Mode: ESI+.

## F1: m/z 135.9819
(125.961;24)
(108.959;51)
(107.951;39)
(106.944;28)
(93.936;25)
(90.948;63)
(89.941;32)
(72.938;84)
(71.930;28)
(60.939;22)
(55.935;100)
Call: Reads as inorganic or metal-containing ion. The spectrum may be mixed. Elutes at 3.9 min. CE 40.

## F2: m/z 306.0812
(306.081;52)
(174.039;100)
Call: [M+Na]+ of C10H13N5O5; probably Guanosine, Nc1nc2c(ncn2C2OC(CO)C(O)C2O)c(=O)[nH]1 or a near isomer. Likely class: Purine nucleosides. Elutes at 4.0 min. CE 40.
Chance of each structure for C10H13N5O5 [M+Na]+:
Guanosine, Nc1nc2c(ncn2C2OC(CO)C(O)C2O)c(=O)[nH]1, p=0.38
other, p=0.62
Annotated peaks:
174.039 = C5H5N5NaO+
306.081 = C10H13N5NaO5+ precursor

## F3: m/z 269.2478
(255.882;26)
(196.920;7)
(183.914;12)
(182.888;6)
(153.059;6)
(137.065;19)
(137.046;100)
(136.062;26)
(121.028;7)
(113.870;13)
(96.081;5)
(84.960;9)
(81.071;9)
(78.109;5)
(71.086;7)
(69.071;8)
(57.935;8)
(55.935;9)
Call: By mass alone: 81.071 C6H9+, 71.086 C5H11+, 69.071 C5H9+. The spectrum may be mixed. Elutes at 4.0 min. CE 40.

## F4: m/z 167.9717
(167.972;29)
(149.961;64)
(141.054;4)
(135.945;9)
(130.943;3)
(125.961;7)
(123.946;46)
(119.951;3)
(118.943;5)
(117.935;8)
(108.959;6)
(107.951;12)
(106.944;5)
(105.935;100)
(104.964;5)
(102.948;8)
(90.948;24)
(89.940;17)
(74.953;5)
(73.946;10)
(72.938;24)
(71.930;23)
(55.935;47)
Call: Reads as inorganic or metal-containing ion. Elutes at 3.9 min. CE 40.

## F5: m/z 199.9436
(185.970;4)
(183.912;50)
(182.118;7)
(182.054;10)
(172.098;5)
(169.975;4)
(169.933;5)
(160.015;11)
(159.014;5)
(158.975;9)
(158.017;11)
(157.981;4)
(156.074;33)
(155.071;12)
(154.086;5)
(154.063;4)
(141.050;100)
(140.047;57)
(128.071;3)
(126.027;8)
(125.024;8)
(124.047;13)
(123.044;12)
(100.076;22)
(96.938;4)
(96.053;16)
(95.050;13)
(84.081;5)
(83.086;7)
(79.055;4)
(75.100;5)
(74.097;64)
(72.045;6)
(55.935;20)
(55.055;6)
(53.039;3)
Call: Unassigned. The spectrum may be mixed. Elutes at 3.9 min. CE 40.

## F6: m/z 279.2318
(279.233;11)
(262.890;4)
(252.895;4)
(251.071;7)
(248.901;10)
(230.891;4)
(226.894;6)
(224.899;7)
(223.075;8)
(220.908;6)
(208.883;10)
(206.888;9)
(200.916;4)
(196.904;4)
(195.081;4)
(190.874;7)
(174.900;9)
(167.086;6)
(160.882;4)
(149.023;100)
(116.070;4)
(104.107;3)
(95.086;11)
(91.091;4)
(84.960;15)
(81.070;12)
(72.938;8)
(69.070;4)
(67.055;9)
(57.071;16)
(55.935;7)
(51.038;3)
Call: Best ion formula, uncertain: C18H31O2+. Some main peaks are unassigned, so the spectrum may be mixed. The spectrum may be mixed. Elutes at 3.9 min. CE 40.

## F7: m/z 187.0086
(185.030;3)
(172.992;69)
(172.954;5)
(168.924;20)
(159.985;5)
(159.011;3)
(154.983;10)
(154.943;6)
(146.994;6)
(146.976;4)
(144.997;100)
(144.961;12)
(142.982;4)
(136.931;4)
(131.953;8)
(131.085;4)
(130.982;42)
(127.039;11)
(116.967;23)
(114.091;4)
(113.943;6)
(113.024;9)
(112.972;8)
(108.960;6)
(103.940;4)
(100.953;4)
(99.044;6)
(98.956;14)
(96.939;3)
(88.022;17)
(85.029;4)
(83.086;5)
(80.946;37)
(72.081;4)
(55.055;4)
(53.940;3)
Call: Losses from the precursor: C2H2O to 144.997. The spectrum may be mixed. Elutes at 3.9 min. CE 40.

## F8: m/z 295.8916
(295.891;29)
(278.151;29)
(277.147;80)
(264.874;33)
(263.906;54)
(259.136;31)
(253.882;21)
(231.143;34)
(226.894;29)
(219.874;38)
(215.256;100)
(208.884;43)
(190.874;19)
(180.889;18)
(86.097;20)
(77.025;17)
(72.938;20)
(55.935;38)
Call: Reads as inorganic or metal-containing ion. This scan alone may not settle the call. The spectrum may be mixed. Elutes at 3.9 min. CE 40.

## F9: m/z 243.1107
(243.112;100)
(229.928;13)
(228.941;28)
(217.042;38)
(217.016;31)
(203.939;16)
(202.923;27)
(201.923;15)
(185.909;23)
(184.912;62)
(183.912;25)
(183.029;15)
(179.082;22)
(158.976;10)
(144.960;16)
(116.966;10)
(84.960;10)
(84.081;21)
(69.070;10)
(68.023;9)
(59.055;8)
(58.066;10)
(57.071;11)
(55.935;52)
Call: The ion is C12H16N2NaO2+. This ion alone may not settle the call. The spectrum may be mixed. Elutes at 4.0 min. CE 40.

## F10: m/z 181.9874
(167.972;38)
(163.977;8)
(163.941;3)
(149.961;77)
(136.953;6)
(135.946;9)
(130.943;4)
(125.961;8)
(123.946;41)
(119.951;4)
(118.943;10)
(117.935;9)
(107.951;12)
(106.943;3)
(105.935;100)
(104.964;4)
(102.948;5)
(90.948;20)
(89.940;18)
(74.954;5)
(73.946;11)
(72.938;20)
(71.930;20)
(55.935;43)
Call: Reads as inorganic or metal-containing ion. Elutes at 3.9 min. CE 40.

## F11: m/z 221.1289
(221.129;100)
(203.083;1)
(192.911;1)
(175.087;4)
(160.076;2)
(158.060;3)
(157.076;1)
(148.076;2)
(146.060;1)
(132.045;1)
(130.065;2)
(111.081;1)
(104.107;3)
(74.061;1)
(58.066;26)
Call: Likely formula C12H16N2O2 ([M+H]+, ion C12H17N2O2+). Elutes at 3.9 min. CE 40.
Chance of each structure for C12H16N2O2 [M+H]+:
O=c1cccc2n1CC1CC2CN(CO)C1, p=0.46
C[N+]1([O-])CC2CC(C1)c1cccc(=O)n1C2, p=0.03
other, p=0.51
Annotated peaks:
58.066 = C3H8N+
130.065 = C9H8N+
132.045 = C8H6NO+
148.076 = C9H10NO+
157.076 = C10H9N2+
158.060 = C10H8NO+
160.076 = C10H10NO+
175.087 = C10H11N2O+
221.129 = C12H17N2O2+ precursor

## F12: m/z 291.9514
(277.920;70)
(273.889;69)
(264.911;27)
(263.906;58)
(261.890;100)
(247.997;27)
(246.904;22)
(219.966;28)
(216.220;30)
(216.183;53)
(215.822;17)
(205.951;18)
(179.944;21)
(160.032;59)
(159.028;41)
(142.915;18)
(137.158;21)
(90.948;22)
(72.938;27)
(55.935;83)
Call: Reads as inorganic or metal-containing ion. The spectrum may be mixed. Elutes at 4.0 min. CE 40.

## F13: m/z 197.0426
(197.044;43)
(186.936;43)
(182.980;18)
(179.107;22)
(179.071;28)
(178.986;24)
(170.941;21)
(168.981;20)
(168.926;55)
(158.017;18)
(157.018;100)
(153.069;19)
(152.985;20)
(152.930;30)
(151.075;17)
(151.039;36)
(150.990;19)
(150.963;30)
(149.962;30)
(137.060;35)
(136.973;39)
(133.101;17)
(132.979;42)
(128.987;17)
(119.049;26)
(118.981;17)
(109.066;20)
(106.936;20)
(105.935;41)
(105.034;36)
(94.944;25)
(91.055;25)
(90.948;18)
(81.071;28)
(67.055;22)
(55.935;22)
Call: Losses from the precursor: CH2O2 to 151.039. The spectrum may be mixed. Elutes at 3.9 min. CE 40.

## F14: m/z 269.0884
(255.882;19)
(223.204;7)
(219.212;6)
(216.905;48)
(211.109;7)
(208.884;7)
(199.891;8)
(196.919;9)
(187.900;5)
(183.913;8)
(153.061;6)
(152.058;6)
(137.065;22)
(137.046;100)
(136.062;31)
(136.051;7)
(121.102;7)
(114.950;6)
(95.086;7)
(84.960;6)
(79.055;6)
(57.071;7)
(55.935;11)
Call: Best ion formula, uncertain: C10H13N4O5+. The spectrum may be mixed. Elutes at 3.9 min. CE 40.

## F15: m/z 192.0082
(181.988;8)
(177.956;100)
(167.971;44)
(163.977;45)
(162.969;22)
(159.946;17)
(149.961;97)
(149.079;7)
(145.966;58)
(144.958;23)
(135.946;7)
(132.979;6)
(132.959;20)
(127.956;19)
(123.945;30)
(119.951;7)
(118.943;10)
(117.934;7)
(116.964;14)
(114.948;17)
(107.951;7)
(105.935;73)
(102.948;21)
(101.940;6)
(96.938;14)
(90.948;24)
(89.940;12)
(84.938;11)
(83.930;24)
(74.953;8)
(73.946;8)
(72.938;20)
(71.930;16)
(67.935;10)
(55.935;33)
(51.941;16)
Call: Reads as inorganic or metal-containing ion. Elutes at 4.0 min. CE 40.

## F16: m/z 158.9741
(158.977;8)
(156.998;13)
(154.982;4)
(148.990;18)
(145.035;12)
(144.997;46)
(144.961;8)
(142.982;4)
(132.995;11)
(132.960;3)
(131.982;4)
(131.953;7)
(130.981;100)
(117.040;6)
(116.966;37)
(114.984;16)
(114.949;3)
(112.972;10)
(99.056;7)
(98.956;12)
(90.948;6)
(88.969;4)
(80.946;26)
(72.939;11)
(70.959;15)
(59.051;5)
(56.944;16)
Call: Reads as inorganic or metal-containing ion. The spectrum may be mixed. Elutes at 4.0 min. CE 40.

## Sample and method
Sample origin: Triticum aestivum
Acquired on: Thermo Q Exactive HF-X Orbitrap
Sample metadata: strain: Zhoumai 22; material: grain; extract: 80% methanol; method: positive polarity, C18; chromatography: Reversed phase; Thermo Hypersil GOLD C18 (100 x 2.1mm, 1.9um); cultivar: ZM22
Dataset: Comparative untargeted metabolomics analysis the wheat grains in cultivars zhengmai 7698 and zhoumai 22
